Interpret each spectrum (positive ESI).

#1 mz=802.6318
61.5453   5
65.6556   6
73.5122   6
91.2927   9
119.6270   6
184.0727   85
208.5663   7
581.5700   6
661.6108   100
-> Losses from the precursor: C2H8NO4P to 661.6108. Composition C45H89NO8P+; not identified further. Likely class: Glycerophospholipids.

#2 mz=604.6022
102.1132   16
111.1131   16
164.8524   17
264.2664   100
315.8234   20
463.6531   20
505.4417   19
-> Best ion formula, uncertain: C40H78NO2+. Much of the strong signal is not assigned to this ion.

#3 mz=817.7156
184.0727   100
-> Ion C47H98N2O6P+, likely [M+H]+ of C47H97N2O6P; structure open.

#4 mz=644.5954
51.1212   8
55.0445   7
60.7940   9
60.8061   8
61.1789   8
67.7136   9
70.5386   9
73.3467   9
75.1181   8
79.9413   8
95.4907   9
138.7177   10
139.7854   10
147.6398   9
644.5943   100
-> Composition C40H79NNaO3+; not identified further. Another ion of the same compound would help confirm this.

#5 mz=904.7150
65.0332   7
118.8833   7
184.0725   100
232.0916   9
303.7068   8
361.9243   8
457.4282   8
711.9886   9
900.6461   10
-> Probably PC O-46:6, C54H98NO7P, as [M+H]+.

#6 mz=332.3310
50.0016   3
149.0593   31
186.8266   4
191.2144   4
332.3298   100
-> Best ion formula, uncertain: C23H42N+.

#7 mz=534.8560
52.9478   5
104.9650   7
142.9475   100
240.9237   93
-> Likely inorganic or metal-containing ion.

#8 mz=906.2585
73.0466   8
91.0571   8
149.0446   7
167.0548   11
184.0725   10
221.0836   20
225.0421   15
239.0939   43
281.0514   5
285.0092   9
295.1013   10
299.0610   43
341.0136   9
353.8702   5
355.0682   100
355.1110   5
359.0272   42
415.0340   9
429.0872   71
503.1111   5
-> Likely siloxane background ion.

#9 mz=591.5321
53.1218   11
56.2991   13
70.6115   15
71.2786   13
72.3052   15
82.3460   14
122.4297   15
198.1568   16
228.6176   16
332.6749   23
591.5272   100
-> Composition C36H72NaO4+; not identified further. Another ion of the same compound would help confirm this. Much of the strong signal is not assigned to this ion.

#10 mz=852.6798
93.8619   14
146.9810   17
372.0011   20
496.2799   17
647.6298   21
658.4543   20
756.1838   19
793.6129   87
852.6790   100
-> Composition C48H96NNaO7P+; not identified further. Another ion of the same compound would help confirm this.

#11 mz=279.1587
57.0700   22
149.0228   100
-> Tentatively Dibutyl phthalate, CCCCOC(=O)c1ccccc1C(=O)OCCCC or a related isomer (C16H22O4, [M+H]+). Likely class: Benzene and substituted derivatives.
Possible structures for C16H22O4 [M+H]+ (probability): Dibutyl phthalate, CCCCOC(=O)c1ccccc1C(=O)OCCCC, p=55%; Diisobutyl phthalate, CC(C)COC(=O)c1ccccc1C(=O)OCC(C)C, p=11%; other, p=34%

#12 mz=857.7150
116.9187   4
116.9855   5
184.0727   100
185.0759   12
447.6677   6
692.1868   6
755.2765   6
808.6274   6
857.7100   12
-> Probably PC O-42:2, C50H98NO7P, as [M+H]+. What was isolated is the M+1 isotope of that ion.

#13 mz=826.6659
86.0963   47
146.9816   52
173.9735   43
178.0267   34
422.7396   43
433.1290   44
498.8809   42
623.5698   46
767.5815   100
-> Composition C46H94NNaO7P+; not identified further. Another ion of the same compound would help confirm this.

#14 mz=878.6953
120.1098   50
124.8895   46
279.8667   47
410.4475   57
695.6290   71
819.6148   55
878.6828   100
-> Best ion formula, uncertain: C50H98NNaO7P+. Another ion of the same compound would help confirm this.

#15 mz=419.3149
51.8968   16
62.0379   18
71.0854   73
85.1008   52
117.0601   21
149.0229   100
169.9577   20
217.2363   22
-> [M+H]+ of C26H42O4; probably Diisononyl phthalate, CC(C)CCCCCCOC(=O)c1ccccc1C(=O)OCCCCCCC(C)C or a near isomer. Likely class: Benzene and substituted derivatives.
Possible structures for C26H42O4 [M+H]+ (probability): Diisononyl phthalate, CC(C)CCCCCCOC(=O)c1ccccc1C(=O)OCCCCCCC(C)C, p=40%; Bis(3,5,5-trimethylhexyl) phthalate, CC(CCOC(=O)c1ccccc1C(=O)OCCC(C)CC(C)(C)C)CC(C)(C)C, p=9%; bis(2,4-dimethylheptyl) benzene-1,2-dicarboxylate, CCCC(C)CC(C)COC(=O)c1ccccc1C(=O)OCC(C)CC(C)CCC, p=5%; Dinonyl phthalate, CCCCCCCCCOC(=O)c1ccccc1C(=O)OCCCCCCCCC, p=4%; other, p=42%

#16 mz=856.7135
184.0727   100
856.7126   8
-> Probably PC O-42:2, C50H98NO7P, as [M+H]+.

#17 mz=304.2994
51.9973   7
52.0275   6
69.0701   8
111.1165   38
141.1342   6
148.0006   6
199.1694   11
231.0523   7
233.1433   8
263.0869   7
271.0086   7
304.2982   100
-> Best ion formula, uncertain: C21H38N+.

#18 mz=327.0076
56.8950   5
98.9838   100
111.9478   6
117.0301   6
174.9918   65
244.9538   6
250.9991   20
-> Best ion formula, uncertain: C9H19Cl3O4P+.
Possible structures for C9H18Cl3O4P [M+H]+ (probability): Tris(2-chloropropyl) phosphate, CC(Cl)COP(=O)(OCC(C)Cl)OCC(C)Cl, p=39%; Tris(1-chloro-2-propyl)phosphate, CC(CCl)OP(=O)(OC(C)CCl)OC(C)CCl, p=17%; bis(1-chloropropan-2-yl) 2-chloropropyl phosphate, CC(Cl)COP(=O)(OC(C)CCl)OC(C)CCl, p=6%; 1-chloropropan-2-yl bis(2-chloropropyl) phosphate, CC(Cl)COP(=O)(OCC(C)Cl)OC(C)CCl, p=4%; Tris(3-chloropropyl) phosphate, O=P(OCCCCl)(OCCCCl)OCCCCl, p=4%; other, p=30%

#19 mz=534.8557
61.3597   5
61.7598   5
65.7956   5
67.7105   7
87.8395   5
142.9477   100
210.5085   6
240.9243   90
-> Likely salt cluster ion: C4H4O12F6P2Na5+.

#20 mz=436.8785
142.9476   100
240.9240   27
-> Likely salt cluster ion: C4H11O12P2Na2K2+.

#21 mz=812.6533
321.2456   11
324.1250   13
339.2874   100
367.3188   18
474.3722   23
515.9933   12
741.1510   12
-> Best ion formula, uncertain: C47H91NO7P+.

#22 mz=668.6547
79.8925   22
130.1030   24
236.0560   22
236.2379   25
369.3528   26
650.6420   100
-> Losses from the precursor: H2O to 650.6420. Ion C42H86NO4+, likely [M+H]+ of C42H85NO4; structure open.

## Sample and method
Species: Homo sapiens
Acquired on: Thermo Q Exactive Orbitrap
Extract: butanol-methanol 1:1
Genotype: THEM6 overexpression
Material: prostate cancer cells
Strain: CWR22res
Run details: condition: CWR22res_T6_OE; chromatography: Reversed phase; Acquity CSH C18 (100 x 2.1mm, 1.7um)
Data set: THEM6-mediated lipid remodelling sustains stress resistance in cancer (Part 3)
